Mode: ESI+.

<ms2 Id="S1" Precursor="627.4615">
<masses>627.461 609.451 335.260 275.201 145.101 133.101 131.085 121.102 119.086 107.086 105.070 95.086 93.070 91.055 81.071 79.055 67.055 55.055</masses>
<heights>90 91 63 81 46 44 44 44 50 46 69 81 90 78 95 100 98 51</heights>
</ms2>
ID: Mass differences fit H2O to 609.451. Main product ions: 81.071 C6H9+, 79.055 C6H7+, 67.055 C5H7+. Tentative composition C39H63O6+. CE 27.5.

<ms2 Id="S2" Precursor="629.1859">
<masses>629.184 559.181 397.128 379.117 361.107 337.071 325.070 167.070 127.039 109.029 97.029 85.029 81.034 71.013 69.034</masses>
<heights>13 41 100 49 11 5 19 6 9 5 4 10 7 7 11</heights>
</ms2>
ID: Main product ions: 397.128 C22H21O7+, 379.117 C22H19O6+. Tentative composition C31H33O14+. Confidence 0.57. CE 27.5.

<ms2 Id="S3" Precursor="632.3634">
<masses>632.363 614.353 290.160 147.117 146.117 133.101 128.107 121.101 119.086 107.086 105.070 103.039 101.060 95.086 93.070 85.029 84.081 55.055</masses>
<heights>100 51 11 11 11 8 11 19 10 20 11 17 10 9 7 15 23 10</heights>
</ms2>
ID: Mass differences fit H2O to 614.353. Peaks explained: 614.353 C31H52NO11+, 84.081 C5H10N+. Tentative composition C31H54NO12+. Confidence 0.81. CE 27.5.

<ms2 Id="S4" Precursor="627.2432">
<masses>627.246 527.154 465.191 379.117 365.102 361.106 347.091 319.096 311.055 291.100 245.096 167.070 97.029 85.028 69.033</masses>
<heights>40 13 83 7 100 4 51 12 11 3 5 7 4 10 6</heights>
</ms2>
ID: Mass differences fit C6H10O5 to 465.191. Tentative composition C33H39O12+. Confidence 0.59. CE 27.5.

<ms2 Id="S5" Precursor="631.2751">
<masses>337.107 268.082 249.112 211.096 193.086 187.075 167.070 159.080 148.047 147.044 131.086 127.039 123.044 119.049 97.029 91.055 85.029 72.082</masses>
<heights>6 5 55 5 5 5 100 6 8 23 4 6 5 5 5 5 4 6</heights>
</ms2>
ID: Fragments with one fitting formula: 127.039 C6H7O3+. Tentative formulas, best first: C33H43O12+, score 0.66. If right, neutral C33H42O12, [M+H]+. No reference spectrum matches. CE 27.5.

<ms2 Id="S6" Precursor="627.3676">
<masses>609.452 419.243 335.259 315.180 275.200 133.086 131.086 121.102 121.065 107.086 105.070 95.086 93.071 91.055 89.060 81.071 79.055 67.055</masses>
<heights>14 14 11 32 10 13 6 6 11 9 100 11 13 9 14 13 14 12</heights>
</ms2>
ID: Fragments with one fitting formula: 133.086 C6H13O3+, 105.070 C8H9+, 93.071 C7H9+, 89.060 C4H9O2+, 81.071 C6H9+. Formula: undetermined. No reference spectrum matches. CE 27.5.

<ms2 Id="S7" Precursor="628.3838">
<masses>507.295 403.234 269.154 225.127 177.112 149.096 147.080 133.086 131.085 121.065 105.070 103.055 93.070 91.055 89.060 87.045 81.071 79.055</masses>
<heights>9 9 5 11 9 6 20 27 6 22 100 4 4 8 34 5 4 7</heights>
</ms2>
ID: Fragments with one fitting formula: 133.086 C6H13O3+, 121.065 C8H9O+, 105.070 C8H9+, 91.055 C7H7+, 89.060 C4H9O2+. Possible markers: 133.086 (polyethylene glycol unit), 89.060 (polyethylene glycol unit). Tentative formulas, best first: C36H54NO8+, score 0.86. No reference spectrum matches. CE 27.5.

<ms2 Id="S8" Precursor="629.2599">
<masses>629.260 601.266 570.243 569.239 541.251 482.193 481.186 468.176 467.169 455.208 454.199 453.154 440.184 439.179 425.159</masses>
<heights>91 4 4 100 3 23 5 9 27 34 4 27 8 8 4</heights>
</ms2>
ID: Mass differences fit C2H4O2 to 569.239. Tentative composition C34H37N4O8+. Confidence 0.56. CE 27.5.

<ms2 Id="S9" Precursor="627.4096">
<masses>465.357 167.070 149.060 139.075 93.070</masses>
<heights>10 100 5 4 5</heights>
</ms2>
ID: Mass differences fit C6H10O5 to 465.357. Tentative composition C34H59O10+. Confidence 0.79. CE 27.5.

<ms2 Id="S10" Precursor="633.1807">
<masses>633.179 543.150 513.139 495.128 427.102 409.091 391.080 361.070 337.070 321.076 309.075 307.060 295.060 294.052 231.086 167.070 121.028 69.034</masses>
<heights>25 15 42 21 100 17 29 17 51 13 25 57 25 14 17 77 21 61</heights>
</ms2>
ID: Mass differences fit C12H20O10 to 309.075. Fragment formulas: 427.102 C22H19O9+, 167.070 C9H11O3+, 69.034 C4H5O+. Tentative composition C30H33O15+. Confidence 0.86. CE 27.5.

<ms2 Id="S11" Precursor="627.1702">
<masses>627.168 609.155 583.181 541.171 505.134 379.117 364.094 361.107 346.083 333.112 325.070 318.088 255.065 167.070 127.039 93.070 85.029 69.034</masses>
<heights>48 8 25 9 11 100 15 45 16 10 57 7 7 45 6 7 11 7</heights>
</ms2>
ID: Mass differences fit CO2 to 583.181. Assigned ions: 379.117 C22H19O6+, 361.107 C22H17O5+, 325.070 C18H13O6+, 167.070 C9H11O3+. Tentative composition C31H31O14+. Confidence 0.57. CE 27.5.

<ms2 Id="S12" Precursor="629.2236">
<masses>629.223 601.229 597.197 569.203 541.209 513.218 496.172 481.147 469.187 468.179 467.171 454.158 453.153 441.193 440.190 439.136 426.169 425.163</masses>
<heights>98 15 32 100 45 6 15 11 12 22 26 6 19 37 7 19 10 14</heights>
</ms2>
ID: Mass differences fit CO to 601.229, CH4O to 597.197, C2H4O2 to 569.203, C6H10O5 to 467.171. Tentative composition C33H33N4O9+. Confidence 0.59. CE 27.5.

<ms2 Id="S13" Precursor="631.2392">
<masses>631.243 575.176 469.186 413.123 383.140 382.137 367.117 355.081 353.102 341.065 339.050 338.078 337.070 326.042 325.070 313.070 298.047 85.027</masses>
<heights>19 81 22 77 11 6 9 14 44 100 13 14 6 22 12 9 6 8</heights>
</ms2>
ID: Mass differences fit C6H10O5 to 469.186. Main product ions: 575.176 C28H31O13+, 341.065 C18H13O7+. Tentative composition C32H39O13+. Confidence 0.81. CE 27.5.

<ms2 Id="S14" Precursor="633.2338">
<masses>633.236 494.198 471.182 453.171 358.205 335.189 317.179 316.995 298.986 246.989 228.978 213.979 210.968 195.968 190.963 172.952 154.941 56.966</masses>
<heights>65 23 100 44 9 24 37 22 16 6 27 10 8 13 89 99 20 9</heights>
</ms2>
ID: Mass differences fit C6H10O5 to 471.182, C6H12O6 to 453.171. Formula: undetermined. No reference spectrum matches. CE 27.5.

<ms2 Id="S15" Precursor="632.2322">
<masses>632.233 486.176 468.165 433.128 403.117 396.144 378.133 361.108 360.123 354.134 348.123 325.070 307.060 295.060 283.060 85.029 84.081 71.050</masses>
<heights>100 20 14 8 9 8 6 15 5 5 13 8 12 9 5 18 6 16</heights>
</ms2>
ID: Mass differences fit C6H10O4 to 486.176. Fragments with one fitting formula: 85.029 C4H5O2+, 84.081 C5H10N+. Possible markers: 84.081 (lysine or pipecolate immonium). Formula: undetermined. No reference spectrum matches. CE 27.5.

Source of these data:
Organism listed for the study: Ormosia hosiei
MS platform: Q Exactive
Dataset: Reference metabolome of Ormosia hosiei, several tissues, redundant spectra removed
